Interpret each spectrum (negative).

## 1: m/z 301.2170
{"mz": [50.9182,59.0138,72.9931,121.0293,149.9769,199.9809,211.9029,301.2168], "i": [7,17,22,100,8,10,8,23], "assignment": ["","C2H3O2-","","C7H5O2-","","","","precursor"]}
Which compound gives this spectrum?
Ion formula probably C20H29O2-. This spectrum alone may not be enough to confirm it. The spectrum may be mixed. Observed at 21.6 min. Collision energy 30.

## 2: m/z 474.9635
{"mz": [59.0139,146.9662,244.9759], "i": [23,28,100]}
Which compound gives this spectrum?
Likely inorganic or metal-containing ion. The spectrum may be mixed. Observed at 23.9 min. Collision energy 30.

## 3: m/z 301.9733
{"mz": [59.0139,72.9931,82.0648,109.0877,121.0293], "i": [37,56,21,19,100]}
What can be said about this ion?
Ranked ion formulas (unconfirmed): C10H6Cl2N3O4- 0.19. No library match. The spectrum may be mixed. Observed at 21.7 min. Collision energy 30.

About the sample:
Organism: Caenorhabditis elegans
MS platform: Thermo Orbitrap ID-X Tribrid
Sample metadata: method: negative mode lipidomics, C18; time: day 1 adult; medium: NGM plates with OP50, 51 mM NaCl; genotype: osm-8(dr170) ptr-23(dr180) double mutant; material: whole worms (day 1 adults); sample source: C.Elegans tissue
Data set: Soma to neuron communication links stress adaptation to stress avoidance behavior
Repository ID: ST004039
